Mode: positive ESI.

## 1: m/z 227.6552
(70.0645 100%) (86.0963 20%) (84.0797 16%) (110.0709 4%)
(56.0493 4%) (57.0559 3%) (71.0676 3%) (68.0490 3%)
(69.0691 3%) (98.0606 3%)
No annotation. Observed at 287 s.

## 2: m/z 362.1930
(187.1442 100%) [C9H19N2O2+] (86.0959 53%) [C5H12N+] (215.1386 11%) [C10H19N2O3+] (188.1479 8%)
(84.0430 7%) (201.1230 7%) [C9H17N2O3+] (69.0691 6%) [C5H9+] (56.0482 6%)
(142.1223 5%) [C8H16NO+] (148.0612 5%) [C5H10NO4+]
[M+H]+ of C15H27N3O7; a weak lead is Thr-Ile-Glu, CCC(C)C(NC(=O)C(N)C(C)O)C(=O)NC(CCC(=O)O)C(=O)O or something close to it. Observed at 278 s.
Chance of each structure for C15H27N3O7 [M+H]+: Thr-Ile-Glu, CCC(C)C(NC(=O)C(N)C(C)O)C(=O)NC(CCC(=O)O)C(=O)O (0.41) | not listed (0.59)

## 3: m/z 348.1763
(203.1025 100%) [C8H15N2O4+] (84.0438 57%) [C4H6NO+] (74.0589 50%) (72.0802 27%) [C4H10N+]
(229.1189 25%) [C10H17N2O4+] (231.0979 22%) [C9H15N2O5+] (102.0558 18%) [C4H8NO2+] (183.1118 17%)
(140.0716 14%) [C7H10NO2+] (118.0874 14%)
[M+H]+ of C14H25N3O7; a weak lead is Thr-Glu-Val, CC(C)C(NC(=O)C(CCC(=O)O)NC(=O)C(N)C(C)O)C(=O)O or something close to it. Likely class: Carboxylic acids and derivatives. Observed at 282 s.
Chance of each structure for C14H25N3O7 [M+H]+: Thr-Glu-Val, CC(C)C(NC(=O)C(CCC(=O)O)NC(=O)C(N)C(C)O)C(=O)O (0.38) | not listed (0.62)

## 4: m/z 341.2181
(70.0645 100%) [C4H8N+] (86.0979 40%) (244.1647 32%) [C11H22N3O3+ (C5H7NO lost)] (83.0607 29%) [C4H7N2+]
(110.0725 27%) (129.1064 23%) (102.0542 21%) [C4H8NO2+] (147.1144 20%)
(136.0732 17%) (244.1270 15%)
[M+H]+ of C16H28N4O4; a weak lead is prolylprolyllysine, NCCCCC(NC(=O)C1CCCN1C(=O)C1CCCN1)C(=O)O or something close to it. Observed at 284 s.
Chance of each structure for C16H28N4O4 [M+H]+: prolylprolyllysine, NCCCCC(NC(=O)C1CCCN1C(=O)C1CCCN1)C(=O)O (0.43) | Pro-Lys-Pro, NCCCCC(NC(=O)C1CCCN1)C(=O)N1CCCC1C(=O)O (0.07) | not listed (0.50)

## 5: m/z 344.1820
(70.0646 100%) [C4H8N+] (199.1090 18%) (72.0808 11%) [C4H10N+] (229.1185 11%) [C10H17N2O4+]
(86.0960 10%) [C5H12N+] (227.1017 6%) [C10H15N2O4+] (84.0440 5%) [C4H6NO+] (183.1125 5%) [C9H15N2O2+]
(84.0800 4%) (183.1485 4%)
[M+H]+ of C15H25N3O6; a weak lead is Pro-Glu-Val, CC(C)C(NC(=O)C(CCC(=O)O)NC(=O)C1CCCN1)C(=O)O or something close to it. Observed at 280 s.
Chance of each structure for C15H25N3O6 [M+H]+: Pro-Glu-Val, CC(C)C(NC(=O)C(CCC(=O)O)NC(=O)C1CCCN1)C(=O)O (0.44) | not listed (0.56)

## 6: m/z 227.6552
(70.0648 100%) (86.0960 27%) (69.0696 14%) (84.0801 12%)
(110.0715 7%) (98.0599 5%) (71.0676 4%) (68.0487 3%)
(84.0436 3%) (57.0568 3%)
Unassigned. Observed at 274 s.

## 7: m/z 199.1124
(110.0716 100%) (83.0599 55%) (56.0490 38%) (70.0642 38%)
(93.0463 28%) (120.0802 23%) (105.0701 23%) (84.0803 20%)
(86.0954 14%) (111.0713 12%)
Low-mass fragments fit 105.0701 C8H9+. Observed at 286 s.

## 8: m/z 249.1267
(72.0805 100%) [C4H10N+] (55.0533 26%) [C4H7+] (150.0586 16%) [C5H12NO2S+ (C5H9NO lost)] (73.0830 8%)
(86.0956 7%) [C5H12N+] (70.0637 7%) (84.0798 6%) (129.1010 6%)
(61.0103 5%) [C2H5S+] (53.0016 5%) [C3HO+]
[M+H]+ of C10H20N2O3S; a weak lead is CSCCC(NC(=O)C(N)C(C)C)C(=O)O or something close to it. Likely class: Carboxylic acids and derivatives. A better scan would help confirm this. Observed at 275 s.
Chance of each structure for C10H20N2O3S [M+H]+: CSCCC(NC(=O)C(N)C(C)C)C(=O)O (0.38) | not listed (0.62)

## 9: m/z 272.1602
(127.0869 100%) [C6H11N2O+] (70.0644 85%) [C4H8N+] (155.0817 35%) [C7H11N2O2+] (215.1391 28%) [C10H19N2O3+ (C2H3NO lost)]
(128.0896 6%) (216.1426 4%) (86.0962 3%) (71.0680 3%)
(128.0701 2%) (72.0793 2%)
[M+H]+ of C12H21N3O4; a weak lead is Gly-Pro-Val, CC(C)C(NC(=O)C1CCCN1C(=O)CN)C(=O)O or something close to it. Observed at 281 s.
Chance of each structure for C12H21N3O4 [M+H]+: Gly-Pro-Val, CC(C)C(NC(=O)C1CCCN1C(=O)CN)C(=O)O (0.68) | not listed (0.32)

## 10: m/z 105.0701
(77.0380 100%) [C6H5+ (C2H4 lost)] (105.0702 90%) [C8H9+ precursor] (79.0537 87%) [C6H7+ (C2H2 lost)] (103.0552 54%)
(51.0219 22%) (78.0392 8%) (80.0591 7%) (81.0350 7%)
(65.0380 6%) [C5H5+ (C3H4 lost)] (84.9613 6%)
The ion is C8H9+. A better scan would help confirm this. Observed at 280 s.

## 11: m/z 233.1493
(74.0595 100%) [C3H8NO+] (56.0490 20%) [C3H6N+] (86.0959 19%) [C5H12N+] (132.1024 18%) [C6H14NO2+]
(57.0326 12%) [C3H5O+] (84.0791 8%) (187.1450 6%) [C9H19N2O2+ (CH2O2 lost)] (70.0666 6%)
(55.0167 5%) (169.1325 4%)
Likely formula C10H20N2O4 ([M+H]+, ion C10H21N2O4+). Likely class: Carboxylic acids and derivatives. Observed at 278 s.
Chance of each structure for C10H20N2O4 [M+H]+: Threonylleucine, CC(C)CC(NC(=O)C(N)C(C)O)C(=O)O (0.30) | Thr-Ile, CCC(C)C(NC(=O)C(N)C(C)O)C(=O)O (0.10) | not listed (0.60)

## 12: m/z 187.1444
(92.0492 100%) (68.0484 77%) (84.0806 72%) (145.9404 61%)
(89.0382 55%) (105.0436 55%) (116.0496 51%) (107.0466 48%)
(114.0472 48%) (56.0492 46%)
Ion formula probably C9H19N2O2+. Possibly formed in the source. Observed at 286 s.

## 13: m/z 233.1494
(74.0594 100%) [C3H8NO+] (86.0961 19%) [C5H12N+] (132.1025 18%) [C6H14NO2+] (56.0488 9%) [C3H6N+]
(187.1452 4%) [C9H19N2O2+ (CH2O2 lost)] (101.0700 3%) (84.0448 3%) (169.1339 3%)
(57.0331 2%) (58.0648 2%)
Likely formula C10H20N2O4 ([M+H]+, ion C10H21N2O4+). Likely class: Carboxylic acids and derivatives. Observed at 282 s.
Chance of each structure for C10H20N2O4 [M+H]+: Threonylleucine, CC(C)CC(NC(=O)C(N)C(C)O)C(=O)O (0.30) | Thr-Ile, CCC(C)C(NC(=O)C(N)C(C)O)C(=O)O (0.10) | not listed (0.60)

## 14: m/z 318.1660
(86.0959 100%) [C5H12N+] (72.0803 38%) [C4H10N+] (185.1650 15%) [C10H21N2O+] (69.0688 9%)
(84.0798 8%) (87.0987 7%) (205.0810 7%) (129.1022 6%) [C6H13N2O+]
(84.0438 5%) [C4H6NO+] (186.1670 5%)
[M+H]+ of C13H23N3O6; a weak lead is Leu-Gly-Glu, CC(C)CC(N)C(=O)NCC(=O)NC(CCC(=O)O)C(=O)O or something close to it. Likely class: Polypeptides. Observed at 287 s.

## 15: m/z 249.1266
(72.0800 100%) [C4H10N+] (55.0535 31%) [C4H7+] (150.0590 26%) [C5H12NO2S+ (C5H9NO lost)] (73.0841 20%)
(110.0711 12%) (57.0565 11%) (86.0960 11%) [C5H12N+] (61.0099 9%) [C2H5S+]
(56.0494 8%) [C3H6N+] (133.0326 8%) [C5H9O2S+]
[M+H]+ of C10H20N2O3S; probably CSCCC(NC(=O)C(N)C(C)C)C(=O)O or a near isomer. Likely class: Carboxylic acids and derivatives. Observed at 274 s.
Chance of each structure for C10H20N2O3S [M+H]+: CSCCC(NC(=O)C(N)C(C)C)C(=O)O (0.42) | not listed (0.58)

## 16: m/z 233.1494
(74.0595 100%) [C3H8NO+] (86.0959 26%) [C5H12N+] (132.1019 16%) [C6H14NO2+] (56.0492 13%) [C3H6N+]
(57.0335 9%) [C3H5O+] (84.0808 7%) [C5H10N+] (70.0642 6%) (120.0801 6%) [C8H10N+]
(187.1458 6%) (84.0437 5%) [C4H6NO+]
Likely formula C10H20N2O4 ([M+H]+, ion C10H21N2O4+). Observed at 280 s.
Chance of each structure for C10H20N2O4 [M+H]+: Threonylleucine, CC(C)CC(NC(=O)C(N)C(C)O)C(=O)O (0.30) | Thr-Ile, CCC(C)C(NC(=O)C(N)C(C)O)C(=O)O (0.10) | not listed (0.60)

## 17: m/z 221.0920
(107.0492 100%) [C7H7O+] (115.0509 13%) [C4H7N2O2+] (79.0537 11%) [C6H7+] (77.0379 10%) [C6H5+]
(108.0527 8%) (136.0759 7%) [C8H10NO+ (C3H3NO2 lost)] (91.0536 7%) [C7H7+] (84.0805 6%) [C5H10N+]
(158.0608 6%) [C10H8NO+ (CH5NO2 lost)] (105.0459 6%)
[M+H]+ of C11H12N2O3; a weak lead is O=C1CNC(=O)C(Cc2ccc(O)cc2)N1 or something close to it. Observed at 285 s.
Chance of each structure for C11H12N2O3 [M+H]+: O=C1CNC(=O)C(Cc2ccc(O)cc2)N1 (0.65) | O=C1NCC(=O)N2C1CC1=CC=CC(O)C12 (in silico) (0.03) | not listed (0.32)

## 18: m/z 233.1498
(74.0595 100%) [C3H8NO+] (86.0963 16%) [C5H12N+] (132.1024 15%) [C6H14NO2+] (84.0794 11%)
(57.0325 9%) (56.0489 9%) [C3H6N+] (120.0809 6%) [C8H10N+] (87.0982 3%)
(187.1436 3%) (83.0321 3%)
Likely formula C10H20N2O4 ([M+H]+, ion C10H21N2O4+). Likely class: Carboxylic acids and derivatives. Observed at 279 s.
Chance of each structure for C10H20N2O4 [M+H]+: Threonylleucine, CC(C)CC(NC(=O)C(N)C(C)O)C(=O)O (0.30) | Thr-Ile, CCC(C)C(NC(=O)C(N)C(C)O)C(=O)O (0.10) | not listed (0.60)

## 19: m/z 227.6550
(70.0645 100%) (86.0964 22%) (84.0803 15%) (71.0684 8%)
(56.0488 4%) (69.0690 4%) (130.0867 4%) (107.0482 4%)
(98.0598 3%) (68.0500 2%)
Unassigned. Observed at 288 s.

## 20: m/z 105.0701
(105.0696 100%) [C8H9+ precursor] (79.0533 59%) [C6H7+ (C2H2 lost)] (77.0378 58%) [C6H5+ (C2H4 lost)] (103.0547 34%)
(51.0215 22%) (63.0202 6%) (50.0134 6%) (52.0259 6%)
(66.0451 5%)
The ion is C8H9+. A better scan would help confirm this. Observed at 281 s.

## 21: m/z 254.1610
(195.1128 100%) [C10H15N2O2+ (CH5N3 lost)] (70.0646 28%) [C4H8N+] (254.1609 24%) [C11H20N5O2+ precursor] (196.1163 16%)
(125.0715 10%) [C6H9N2O+] (98.0610 9%) [C5H8NO+] (194.1283 8%) [C10H16N3O+ (CH4N2O lost)] (167.1181 5%) [C9H15N2O+ (C2H5N3O lost)]
(237.1337 3%) (82.0636 3%)
[M+H]+ of C11H19N5O2; a weak lead is Verpacamide A, NC(N)=NCCCC1NC(=O)C2CCCN2C1=O or something close to it. Likely class: Carboxylic acids and derivatives. Observed at 278 s.
Chance of each structure for C11H19N5O2 [M+H]+: Verpacamide A, NC(N)=NCCCC1NC(=O)C2CCCN2C1=O (0.52) | not listed (0.48)

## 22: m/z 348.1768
(203.1032 100%) [C8H15N2O4+] (84.0439 45%) [C4H6NO+] (74.0596 43%) [C3H8NO+] (102.0545 26%) [C4H8NO2+]
(140.0716 21%) [C7H10NO2+] (101.0706 18%) [C4H9N2O+] (231.0984 17%) [C9H15N2O5+] (229.1189 16%) [C10H17N2O4+]
(56.0488 16%) [C3H6N+] (168.0656 14%) [C8H10NO3+]
[M+H]+ of C14H25N3O7; a weak lead is Thr-Glu-Val, CC(C)C(NC(=O)C(CCC(=O)O)NC(=O)C(N)C(C)O)C(=O)O or something close to it. Likely class: Carboxylic acids and derivatives. Observed at 280 s.
Chance of each structure for C14H25N3O7 [M+H]+: Thr-Glu-Val, CC(C)C(NC(=O)C(CCC(=O)O)NC(=O)C(N)C(C)O)C(=O)O (0.38) | not listed (0.62)

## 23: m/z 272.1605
(127.0867 100%) [C6H11N2O+] (70.0646 76%) [C4H8N+] (155.0817 39%) [C7H11N2O2+] (215.1390 32%) [C10H19N2O3+ (C2H3NO lost)]
(128.0907 5%) (84.0442 4%) (72.0804 3%) (128.0714 3%)
(86.0964 3%) (216.1431 3%)
[M+H]+ of C12H21N3O4; a weak lead is Gly-Pro-Val, CC(C)C(NC(=O)C1CCCN1C(=O)CN)C(=O)O or something close to it. Likely class: Polypeptides. Observed at 281 s.
Chance of each structure for C12H21N3O4 [M+H]+: Gly-Pro-Val, CC(C)C(NC(=O)C1CCCN1C(=O)CN)C(=O)O (0.68) | not listed (0.32)

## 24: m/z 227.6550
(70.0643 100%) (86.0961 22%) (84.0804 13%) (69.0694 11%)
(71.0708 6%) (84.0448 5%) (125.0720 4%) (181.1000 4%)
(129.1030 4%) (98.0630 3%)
Not annotated. Observed at 275 s.

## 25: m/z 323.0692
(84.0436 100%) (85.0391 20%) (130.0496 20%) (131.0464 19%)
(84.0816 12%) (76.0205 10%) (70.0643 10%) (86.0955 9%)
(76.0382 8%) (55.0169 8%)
Low-mass fragments fit 130.0496 C5H8NO3+, 85.0391 C3H5N2O+, 84.0816 C5H10N+. Observed at 288 s.

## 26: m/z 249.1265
(72.0800 100%) [C4H10N+] (55.0537 17%) [C4H7+] (150.0592 11%) [C5H12NO2S+ (C5H9NO lost)] (57.0570 6%)
(73.0828 5%) (133.0312 4%) [C5H9O2S+] (70.0640 4%) (86.0961 4%)
(61.0095 4%) (56.0484 3%)
Likely formula C10H20N2O3S ([M+H]+, ion C10H21N2O3S+). A better scan would help confirm this. Observed at 277 s.

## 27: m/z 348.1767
(203.1030 100%) [C8H15N2O4+] (74.0596 49%) [C3H8NO+] (84.0442 41%) [C4H6NO+] (185.0917 26%) [C8H13N2O3+]
(102.0548 18%) [C4H8NO2+] (56.0493 18%) [C3H6N+] (168.0662 17%) [C8H10NO3+] (118.0872 16%) [C5H12NO2+]
(231.0981 15%) [C9H15N2O5+] (72.0801 14%) [C4H10N+]
[M+H]+ of C14H25N3O7; a weak lead is Thr-Glu-Val, CC(C)C(NC(=O)C(CCC(=O)O)NC(=O)C(N)C(C)O)C(=O)O or something close to it. Observed at 278 s.
Chance of each structure for C14H25N3O7 [M+H]+: Thr-Glu-Val, CC(C)C(NC(=O)C(CCC(=O)O)NC(=O)C(N)C(C)O)C(=O)O (0.38) | not listed (0.62)

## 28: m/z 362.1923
(187.1442 100%) [C9H19N2O2+] (86.0959 54%) [C5H12N+] (188.1476 16%) (74.0590 14%)
(215.1398 13%) [C10H19N2O3+] (84.0439 11%) [C4H6NO+] (148.0598 11%) [C5H10NO4+] (201.1246 7%)
(102.0548 6%) [C4H8NO2+] (120.0658 6%) [C4H10NO3+]
[M+H]+ of C15H27N3O7; a weak lead is Thr-Ile-Glu, CCC(C)C(NC(=O)C(N)C(C)O)C(=O)NC(CCC(=O)O)C(=O)O or something close to it. Observed at 276 s.
Chance of each structure for C15H27N3O7 [M+H]+: Thr-Ile-Glu, CCC(C)C(NC(=O)C(N)C(C)O)C(=O)NC(CCC(=O)O)C(=O)O (0.41) | not listed (0.59)

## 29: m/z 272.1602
(127.0868 100%) [C6H11N2O+] (70.0644 83%) [C4H8N+] (155.0820 42%) [C7H11N2O2+] (215.1395 32%) [C10H19N2O3+ (C2H3NO lost)]
(128.0901 5%) (71.0678 4%) (72.0800 4%) (86.0959 3%)
(156.0851 3%) (128.0709 3%)
[M+H]+ of C12H21N3O4; a weak lead is Gly-Pro-Val, CC(C)C(NC(=O)C1CCCN1C(=O)CN)C(=O)O or something close to it. Likely class: Polypeptides. Observed at 282 s.
Chance of each structure for C12H21N3O4 [M+H]+: Gly-Pro-Val, CC(C)C(NC(=O)C1CCCN1C(=O)CN)C(=O)O (0.68) | not listed (0.32)

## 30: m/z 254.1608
(195.1128 100%) [C10H15N2O2+ (CH5N3 lost)] (70.0645 35%) [C4H8N+] (254.1616 20%) [C11H20N5O2+ precursor] (125.0708 10%) [C6H9N2O+]
(194.1288 10%) [C10H16N3O+ (CH4N2O lost)] (167.1185 9%) [C9H15N2O+ (C2H5N3O lost)] (196.1168 7%) (98.0615 7%)
(122.0979 4%) (84.0800 4%)
[M+H]+ of C11H19N5O2; a weak lead is Verpacamide A, NC(N)=NCCCC1NC(=O)C2CCCN2C1=O or something close to it. Observed at 280 s.
Chance of each structure for C11H19N5O2 [M+H]+: Verpacamide A, NC(N)=NCCCC1NC(=O)C2CCCN2C1=O (0.58) | not listed (0.42)

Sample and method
Organism or sample type: Pseudomonas aeruginosa
Instrument: timsTOF Pro
Time: grown to OD600 about 2
Strain: isolate CH2860
Extract: methanol
Medium: LB medium
Material: bacterial cell pellet
Method: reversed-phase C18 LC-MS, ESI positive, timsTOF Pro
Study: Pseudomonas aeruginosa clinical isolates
